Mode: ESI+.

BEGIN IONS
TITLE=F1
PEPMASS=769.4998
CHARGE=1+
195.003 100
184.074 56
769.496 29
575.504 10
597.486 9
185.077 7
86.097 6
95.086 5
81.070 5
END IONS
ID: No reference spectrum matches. Formula: undetermined. Fragments with one fitting formula: 95.086 C7H11+, 86.097 C5H12N+. Retention time: 4.5 min. Energy setting: 30.

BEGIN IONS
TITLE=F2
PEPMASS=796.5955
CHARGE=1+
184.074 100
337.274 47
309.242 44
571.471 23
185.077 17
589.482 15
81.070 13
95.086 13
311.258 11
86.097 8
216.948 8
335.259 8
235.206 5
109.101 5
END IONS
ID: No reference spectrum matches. Formula: undetermined. Fragments with one fitting formula: 95.086 C7H11+, 86.097 C5H12N+, 81.070 C6H9+. Retention time: 4.5 min. Energy setting: 30.

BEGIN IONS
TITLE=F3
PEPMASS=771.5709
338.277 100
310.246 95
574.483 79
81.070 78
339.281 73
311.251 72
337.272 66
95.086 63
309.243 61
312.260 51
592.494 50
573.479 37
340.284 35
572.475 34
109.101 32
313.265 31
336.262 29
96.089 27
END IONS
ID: Ion formula probably C43H81NO8P+. What was isolated is the M+1 isotope of that ion. Estimated probability 0.54. Retention time: 4.6 min. Energy setting: 30.

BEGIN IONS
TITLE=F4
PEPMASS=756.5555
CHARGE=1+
184.074 100 C5H15NO4P+
86.097 10 C5H12N+
756.555 5 precursor
125.000 5 C2H6O4P+
END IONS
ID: C42H79NO8P+; most likely C42H78NO8P as [M+H]+. No structure assigned. Class: Glycerophospholipids. Estimated probability 0.93. Retention time: 4.6 min. Energy setting: 30.

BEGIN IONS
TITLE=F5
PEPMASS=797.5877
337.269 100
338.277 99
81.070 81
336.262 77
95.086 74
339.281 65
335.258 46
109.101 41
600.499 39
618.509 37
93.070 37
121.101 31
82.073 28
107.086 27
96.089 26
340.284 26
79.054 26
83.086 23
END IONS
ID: Ion formula probably C45H83NO8P+. What was isolated is the M+1 isotope of that ion. Estimated probability 0.80. Retention time: 4.7 min. Energy setting: 30.

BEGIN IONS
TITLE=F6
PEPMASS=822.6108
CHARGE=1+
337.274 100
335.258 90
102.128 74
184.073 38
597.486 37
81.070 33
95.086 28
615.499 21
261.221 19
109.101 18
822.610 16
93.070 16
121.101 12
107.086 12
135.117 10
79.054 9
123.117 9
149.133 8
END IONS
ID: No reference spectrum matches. Formula: undetermined. Fragments with one fitting formula: 149.133 C11H17+, 135.117 C10H15+, 123.117 C9H15+, 109.101 C8H13+, 107.086 C8H11+, 102.128 C6H16N+, 95.086 C7H11+, 93.070 C7H9+, 81.070 C6H9+, 79.054 C6H7+. Retention time: 4.7 min. Energy setting: 30.

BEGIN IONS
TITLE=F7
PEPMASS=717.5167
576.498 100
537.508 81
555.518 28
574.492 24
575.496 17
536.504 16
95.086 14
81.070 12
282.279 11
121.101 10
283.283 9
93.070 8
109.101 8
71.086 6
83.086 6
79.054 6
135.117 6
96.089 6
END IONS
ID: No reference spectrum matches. Formula: undetermined. Precursor loses C2H8NO4P to 576.498. Fragments with one fitting formula: 135.117 C10H15+, 109.101 C8H13+, 95.086 C7H11+, 93.070 C7H9+, 83.086 C6H11+, 81.070 C6H9+, 79.054 C6H7+, 71.086 C5H11+. The spectrum may be mixed. Retention time: 4.7 min. Energy setting: 30.

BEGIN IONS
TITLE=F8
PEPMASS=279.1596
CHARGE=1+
149.024 100 C8H5O3+
END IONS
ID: [M+H]+ of C16H22O4; a weak lead is Dibutyl phthalate, CCCCOC(=O)c1ccccc1C(=O)OCCCC or something close to it. Class: Benzene and substituted derivatives. This scan alone may not settle the call. Estimated probability 0.59. Retention time: 4.8 min. Energy setting: 30.
Possible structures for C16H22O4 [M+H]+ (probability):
Dibutyl phthalate, CCCCOC(=O)c1ccccc1C(=O)OCCCC, p=0.43
Diisobutyl phthalate, CC(C)COC(=O)c1ccccc1C(=O)OCC(C)C, p=0.06
Octyl hydrogen phthalate, CCCCCCCCOC(=O)c1ccccc1C(=O)O, p=0.05
other, p=0.46

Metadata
Organism: Arabidopsis thaliana
Mass spectrometer: Thermo Q Exactive HF hybrid Orbitrap
Material: plant tissue
Method: lipidomics, CSH C18, positive mode
Study: Arabidopsis Nit1 knockout metabolomics
Repository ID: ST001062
